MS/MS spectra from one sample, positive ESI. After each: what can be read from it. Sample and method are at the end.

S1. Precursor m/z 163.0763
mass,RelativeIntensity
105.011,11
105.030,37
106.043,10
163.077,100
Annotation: Likely formula C10H10O2 ([M+H]+, ion C10H11O2+). Observed at 119 s.

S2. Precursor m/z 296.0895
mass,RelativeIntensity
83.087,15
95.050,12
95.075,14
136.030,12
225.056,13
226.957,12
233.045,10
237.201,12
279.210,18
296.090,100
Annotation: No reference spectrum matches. No formula scored well. Low-mass fragments fit 83.087 C6H11+. Observed at 130 s.

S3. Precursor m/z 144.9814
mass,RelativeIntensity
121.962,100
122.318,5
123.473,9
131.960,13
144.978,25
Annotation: Best ion formula, uncertain: C5H2N2NaS+. This scan alone may not settle the call. Some main peaks are unassigned, so the spectrum may be mixed. Observed at 135 s.

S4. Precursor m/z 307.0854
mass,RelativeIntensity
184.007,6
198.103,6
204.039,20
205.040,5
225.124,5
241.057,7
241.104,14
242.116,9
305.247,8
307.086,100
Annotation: Best ion formula, uncertain: C13H15N4O3S+. This scan alone may not settle the call. Estimated probability 0.72. Observed at 145 s.
Chance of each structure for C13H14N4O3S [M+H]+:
formylsulfamethin, Cc1cc(NS(=O)(=O)c2ccc(NC=O)cc2)nc(C)n1 (0.07)
C=Nc1ccc(S(=O)(=O)Nc2nc(C)cc(C)n2)cc1O (in silico) (0.07)
Cc1cc(C)nc(NS(=O)(=O)c2ccc(NC=O)cc2)n1 (0.06)
not listed (0.80)
Peak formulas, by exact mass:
184.007 = C7H6NO3S+
198.103 = C12H12N3+
204.039 = C9H6N3O3+
241.057 = C12H9N4S+ loss of CH6O3
307.086 = C13H15N4O3S+ precursor

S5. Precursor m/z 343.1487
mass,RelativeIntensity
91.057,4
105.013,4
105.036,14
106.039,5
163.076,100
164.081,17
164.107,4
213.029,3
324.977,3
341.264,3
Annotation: Tentatively Di(propylene glycol) dibenzoate, CC(COCC(C)OC(=O)c1ccccc1)OC(=O)c1ccccc1 or a related isomer (C20H22O5, [M+H]+). This scan alone may not settle the call. Estimated probability 0.67. Observed at 155 s.
Chance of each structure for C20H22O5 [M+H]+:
Di(propylene glycol) dibenzoate, CC(COCC(C)OC(=O)c1ccccc1)OC(=O)c1ccccc1 (0.42)
2-(2-benzoyloxypropoxy)propyl benzoate, CC(COC(=O)c1ccccc1)OCC(C)OC(=O)c1ccccc1 (0.04)
not listed (0.54)
Peak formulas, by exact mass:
163.076 = C10H11O2+

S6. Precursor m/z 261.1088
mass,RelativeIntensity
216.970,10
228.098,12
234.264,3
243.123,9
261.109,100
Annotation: The ion is C13H18NaO4+. Another ion of the same compound would help confirm this. Observed at 157 s.

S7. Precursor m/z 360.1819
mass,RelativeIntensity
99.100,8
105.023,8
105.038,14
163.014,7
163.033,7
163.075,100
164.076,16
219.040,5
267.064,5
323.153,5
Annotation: [M+NH4]+ of C20H22O5; probably Di(propylene glycol) dibenzoate, CC(COCC(C)OC(=O)c1ccccc1)OC(=O)c1ccccc1 or a near isomer. Likely class: Benzene and substituted derivatives. This scan alone may not settle the call. Estimated probability 0.79. Observed at 157 s.
Chance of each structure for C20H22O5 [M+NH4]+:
Di(propylene glycol) dibenzoate, CC(COCC(C)OC(=O)c1ccccc1)OC(=O)c1ccccc1 (0.46)
2-(2-benzoyloxypropoxy)propyl benzoate, CC(COC(=O)c1ccccc1)OCC(C)OC(=O)c1ccccc1 (0.19)
2-(1-benzoyloxypropan-2-yloxy)propyl benzoate, CC(COC(=O)c1ccccc1)OC(C)COC(=O)c1ccccc1 (0.09)
3-(3-benzoyloxypropoxy)propyl benzoate, O=C(OCCCOCCCOC(=O)c1ccccc1)c1ccccc1 (0.08)
not listed (0.18)
Peak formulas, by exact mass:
163.075 = C10H11O2+

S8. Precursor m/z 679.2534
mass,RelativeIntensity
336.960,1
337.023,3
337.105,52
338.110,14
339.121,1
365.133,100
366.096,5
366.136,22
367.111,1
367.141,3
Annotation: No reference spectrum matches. Tentative formulas, best first: C28H43N2O17+ (100% of fragment height). Observed at 160 s.

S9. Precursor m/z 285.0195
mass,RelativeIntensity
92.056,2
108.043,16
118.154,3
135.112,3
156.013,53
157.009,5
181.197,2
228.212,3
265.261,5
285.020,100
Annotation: Tentatively Sulfachloropyridazine, Nc1ccc(S(=O)(=O)Nc2ccc(Cl)nn2)cc1 (C10H9ClN4O2S, [M+H]+). Likely class: Benzene and substituted derivatives. Estimated probability 0.58. Observed at 163 s.
Chance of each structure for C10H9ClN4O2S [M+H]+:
Sulfachloropyridazine, Nc1ccc(S(=O)(=O)Nc2ccc(Cl)nn2)cc1 (0.58)
Sulfaclozine, Nc1ccc(S(=O)(=O)Nc2cncc(Cl)n2)cc1 (0.33)
not listed (0.09)
Peak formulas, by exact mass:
156.013 = C6H6NO2S+
285.020 = C10H10ClN4O2S+ precursor

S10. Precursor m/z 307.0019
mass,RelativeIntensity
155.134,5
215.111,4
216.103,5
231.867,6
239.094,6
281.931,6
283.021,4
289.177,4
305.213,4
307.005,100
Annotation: The ion is C10H9ClN4NaO2S+. Another ion of the same compound would help confirm this. Observed at 164 s.

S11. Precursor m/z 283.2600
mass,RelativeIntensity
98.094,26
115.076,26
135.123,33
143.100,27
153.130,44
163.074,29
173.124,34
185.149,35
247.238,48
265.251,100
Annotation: Best ion formula, uncertain: C18H35O2+. Some main peaks are unassigned, so the spectrum may be mixed. Observed at 179 s.

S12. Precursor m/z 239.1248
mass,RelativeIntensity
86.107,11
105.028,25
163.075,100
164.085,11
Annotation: Likely formula C13H18O4 ([M+H]+, ion C13H19O4+). Likely class: Benzene and substituted derivatives. This scan alone may not settle the call. Estimated probability 0.83. Observed at 191 s.
Chance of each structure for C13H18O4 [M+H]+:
1-(2-hydroxypropoxy)propan-2-yl benzoate, CC(O)COCC(C)OC(=O)c1ccccc1 (0.29)
3-(3-hydroxypropoxy)propyl benzoate, O=C(OCCCOCCCO)c1ccccc1 (0.10)
2-(2-hydroxypropoxy)propyl benzoate, CC(O)COC(C)COC(=O)c1ccccc1 (0.05)
1-(1-hydroxypropan-2-yloxy)propan-2-yl benzoate, CC(CO)OCC(C)OC(=O)c1ccccc1 (0.05)
2-(1-hydroxypropan-2-yloxy)propyl benzoate, CC(CO)OC(C)COC(=O)c1ccccc1 (0.03)
not listed (0.48)
Peak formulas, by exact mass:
163.075 = C10H11O2+ loss of C3H8O2

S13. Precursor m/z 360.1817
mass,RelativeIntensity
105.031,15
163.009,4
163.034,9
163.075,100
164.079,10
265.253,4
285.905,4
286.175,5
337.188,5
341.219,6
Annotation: Tentatively Di(propylene glycol) dibenzoate, CC(COCC(C)OC(=O)c1ccccc1)OC(=O)c1ccccc1 or a related isomer (C20H22O5, [M+NH4]+). This scan alone may not settle the call. Estimated probability 0.60. Observed at 192 s.
Chance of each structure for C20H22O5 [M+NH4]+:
Di(propylene glycol) dibenzoate, CC(COCC(C)OC(=O)c1ccccc1)OC(=O)c1ccccc1 (0.26)
2-(2-benzoyloxypropoxy)propyl benzoate, CC(COC(=O)c1ccccc1)OCC(C)OC(=O)c1ccccc1 (0.09)
2-(1-benzoyloxypropan-2-yloxy)propyl benzoate, CC(COC(=O)c1ccccc1)OC(C)COC(=O)c1ccccc1 (0.08)
3-(3-benzoyloxypropoxy)propyl benzoate, O=C(OCCCOCCCOC(=O)c1ccccc1)c1ccccc1 (0.06)
not listed (0.51)
Peak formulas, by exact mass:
163.075 = C10H11O2+

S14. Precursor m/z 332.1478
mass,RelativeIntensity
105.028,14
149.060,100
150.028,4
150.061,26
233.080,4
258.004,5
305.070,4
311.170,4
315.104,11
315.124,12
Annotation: Best ion formula, uncertain: C18H22NO5+. Estimated probability 0.77. Observed at 205 s.
Chance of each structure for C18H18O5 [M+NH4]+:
Diethylene glycol dibenzoate, O=C(OCCOCCOC(=O)c1ccccc1)c1ccccc1 (0.36)
not listed (0.64)
Peak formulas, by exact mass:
149.060 = C9H9O2+
315.124 = C18H19O5+ loss of NH3

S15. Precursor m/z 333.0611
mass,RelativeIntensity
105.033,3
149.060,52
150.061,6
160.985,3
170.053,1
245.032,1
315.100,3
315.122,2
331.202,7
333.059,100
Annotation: Likely Sulfadimethoxine, COc1cc(NS(=O)(=O)c2ccc(N)cc2)nc(OC)n1 (C12H14N4O4S, [M+Na]+). Likely class: Benzene and substituted derivatives. Another ion of the same compound would help confirm this. Estimated probability 0.70. Observed at 206 s.
Peak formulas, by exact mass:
149.060 = C9H9O2+
333.059 = C12H14N4NaO4S+ precursor

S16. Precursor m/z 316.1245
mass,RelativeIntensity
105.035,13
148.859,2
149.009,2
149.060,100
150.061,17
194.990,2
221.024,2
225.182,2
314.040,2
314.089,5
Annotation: Tentatively Diethylene glycol dibenzoate, O=C(OCCOCCOC(=O)c1ccccc1)c1ccccc1 (C18H18O5, [M+H]+). The selected precursor is its M+1 isotope peak. Estimated probability 0.64. Observed at 206 s.

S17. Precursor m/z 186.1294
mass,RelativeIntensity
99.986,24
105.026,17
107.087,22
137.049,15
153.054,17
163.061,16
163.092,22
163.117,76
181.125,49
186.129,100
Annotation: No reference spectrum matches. No formula scored well. Low-mass fragments fit 107.087 C8H11+. Observed at 218 s.

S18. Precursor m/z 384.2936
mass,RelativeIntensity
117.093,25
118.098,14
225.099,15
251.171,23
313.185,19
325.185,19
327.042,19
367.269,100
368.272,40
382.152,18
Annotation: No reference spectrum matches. No formula scored well. Precursor loses NH3 to 367.269. Low-mass fragments fit 118.098 C4H12N3O+, 117.093 C6H13O2+. Observed at 223 s.

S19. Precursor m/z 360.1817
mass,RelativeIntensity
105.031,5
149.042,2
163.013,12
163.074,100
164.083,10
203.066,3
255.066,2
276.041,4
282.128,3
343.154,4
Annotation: [M+NH4]+ of C20H22O5; probably Di(propylene glycol) dibenzoate, CC(COCC(C)OC(=O)c1ccccc1)OC(=O)c1ccccc1 or a near isomer. Likely class: Benzene and substituted derivatives. This scan alone may not settle the call. Estimated probability 0.79. Observed at 228 s.
Chance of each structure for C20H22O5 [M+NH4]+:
Di(propylene glycol) dibenzoate, CC(COCC(C)OC(=O)c1ccccc1)OC(=O)c1ccccc1 (0.46)
2-(2-benzoyloxypropoxy)propyl benzoate, CC(COC(=O)c1ccccc1)OCC(C)OC(=O)c1ccccc1 (0.19)
2-(1-benzoyloxypropan-2-yloxy)propyl benzoate, CC(COC(=O)c1ccccc1)OC(C)COC(=O)c1ccccc1 (0.09)
3-(3-benzoyloxypropoxy)propyl benzoate, O=C(OCCCOCCCOC(=O)c1ccccc1)c1ccccc1 (0.08)
not listed (0.18)
Peak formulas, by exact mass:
163.074 = C10H11O2+
343.154 = C20H23O5+ loss of NH3

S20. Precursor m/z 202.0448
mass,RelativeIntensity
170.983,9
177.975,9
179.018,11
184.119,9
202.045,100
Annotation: Best ion formula, uncertain: C9H9NNaO3+. Another ion of the same compound would help confirm this. Observed at 234 s.

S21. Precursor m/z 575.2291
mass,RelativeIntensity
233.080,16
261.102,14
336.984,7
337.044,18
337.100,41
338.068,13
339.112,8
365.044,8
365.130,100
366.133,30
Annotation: Best ion formula, uncertain: C31H36NaO9+. This scan alone may not settle the call. Some main peaks are unassigned, so the spectrum may be mixed. Observed at 235 s.

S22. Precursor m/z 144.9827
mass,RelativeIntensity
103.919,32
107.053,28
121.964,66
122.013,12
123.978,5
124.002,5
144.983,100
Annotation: Best ion formula, uncertain: C5H2N2NaS+. Observed at 236 s.

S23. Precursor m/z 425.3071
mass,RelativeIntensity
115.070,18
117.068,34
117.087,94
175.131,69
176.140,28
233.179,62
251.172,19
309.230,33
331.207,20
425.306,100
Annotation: Best ion formula, uncertain: C21H45O8+. This scan alone may not settle the call. Some main peaks are unassigned, so the spectrum may be mixed. Observed at 242 s.

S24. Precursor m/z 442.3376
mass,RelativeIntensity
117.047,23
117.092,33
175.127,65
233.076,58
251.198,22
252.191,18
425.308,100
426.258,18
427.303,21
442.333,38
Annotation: Best ion formula, uncertain: C21H48NO8+. Another ion of the same compound would help confirm this. Some main peaks are unassigned, so the spectrum may be mixed. Observed at 243 s.

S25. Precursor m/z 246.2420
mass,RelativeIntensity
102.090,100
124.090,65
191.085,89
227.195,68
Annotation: Best ion formula, uncertain: C14H32NO2+. Observed at 243 s.

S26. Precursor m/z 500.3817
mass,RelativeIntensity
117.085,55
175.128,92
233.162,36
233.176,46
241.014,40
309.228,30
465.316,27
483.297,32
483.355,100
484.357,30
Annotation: The ion is C24H54NO9+. This scan alone may not settle the call. Observed at 262 s.

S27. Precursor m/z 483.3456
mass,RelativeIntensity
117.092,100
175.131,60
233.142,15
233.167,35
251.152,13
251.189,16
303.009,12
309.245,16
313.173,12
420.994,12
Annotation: Best ion formula, uncertain: C24H51O9+. This scan alone may not settle the call. Some main peaks are unassigned, so the spectrum may be mixed. Observed at 264 s.

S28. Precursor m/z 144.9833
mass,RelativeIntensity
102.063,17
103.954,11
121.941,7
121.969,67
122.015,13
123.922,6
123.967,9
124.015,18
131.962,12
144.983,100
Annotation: Best ion formula, uncertain: C5H2N2NaS+. This scan alone may not settle the call. Some main peaks are unassigned, so the spectrum may be mixed. Observed at 271 s.

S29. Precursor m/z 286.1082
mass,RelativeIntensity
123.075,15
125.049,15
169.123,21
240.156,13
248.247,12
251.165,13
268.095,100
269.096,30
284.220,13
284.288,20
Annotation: Tentatively Coumarin 343, O=C(O)c1cc2cc3c4c(c2oc1=O)CCCN4CCC3 (C16H15NO4, [M+H]+). Some main peaks are unassigned, so the spectrum may be mixed. Observed at 272 s.

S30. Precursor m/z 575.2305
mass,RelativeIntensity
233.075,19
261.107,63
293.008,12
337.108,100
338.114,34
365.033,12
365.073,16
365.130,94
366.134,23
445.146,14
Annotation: Best ion formula, uncertain: C31H36NaO9+. This scan alone may not settle the call. Estimated probability 0.71. Observed at 274 s.
Peak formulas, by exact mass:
261.107 = C13H18NaO4+

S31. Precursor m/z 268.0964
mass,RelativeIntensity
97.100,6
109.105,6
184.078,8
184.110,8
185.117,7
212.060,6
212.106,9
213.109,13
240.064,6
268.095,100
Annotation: The ion is C16H14NO3+. This scan alone may not settle the call. Observed at 277 s.

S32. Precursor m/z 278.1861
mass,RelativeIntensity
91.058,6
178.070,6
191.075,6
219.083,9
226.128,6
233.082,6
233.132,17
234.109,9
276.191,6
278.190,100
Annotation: Best ion formula, uncertain: C20H24N+. This scan alone may not settle the call. Observed at 281 s.

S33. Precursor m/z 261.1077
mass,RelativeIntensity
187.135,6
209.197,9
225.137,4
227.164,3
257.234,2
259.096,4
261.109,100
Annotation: Best ion formula, uncertain: C13H18NaO4+. Another ion of the same compound would help confirm this. Observed at 290 s.

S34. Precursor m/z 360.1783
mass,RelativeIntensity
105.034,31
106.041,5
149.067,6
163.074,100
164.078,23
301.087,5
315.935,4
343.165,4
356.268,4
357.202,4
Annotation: [M+NH4]+ of C20H22O5; probably Di(propylene glycol) dibenzoate, CC(COCC(C)OC(=O)c1ccccc1)OC(=O)c1ccccc1 or a near isomer. Likely class: Benzene and substituted derivatives. This scan alone may not settle the call. Estimated probability 0.79. Observed at 294 s.
Chance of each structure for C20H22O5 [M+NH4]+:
Di(propylene glycol) dibenzoate, CC(COCC(C)OC(=O)c1ccccc1)OC(=O)c1ccccc1 (0.46)
2-(2-benzoyloxypropoxy)propyl benzoate, CC(COC(=O)c1ccccc1)OCC(C)OC(=O)c1ccccc1 (0.19)
2-(1-benzoyloxypropan-2-yloxy)propyl benzoate, CC(COC(=O)c1ccccc1)OC(C)COC(=O)c1ccccc1 (0.09)
3-(3-benzoyloxypropoxy)propyl benzoate, O=C(OCCCOCCCOC(=O)c1ccccc1)c1ccccc1 (0.08)
not listed (0.18)
Peak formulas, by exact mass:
105.034 = C7H5O+
163.074 = C10H11O2+

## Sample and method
Acquired on: maXis
Run type: pooled QC
Method: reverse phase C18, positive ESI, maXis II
Project: Postmortem interval prediction using metabolomics - Soil samples during body decomposition
Accession: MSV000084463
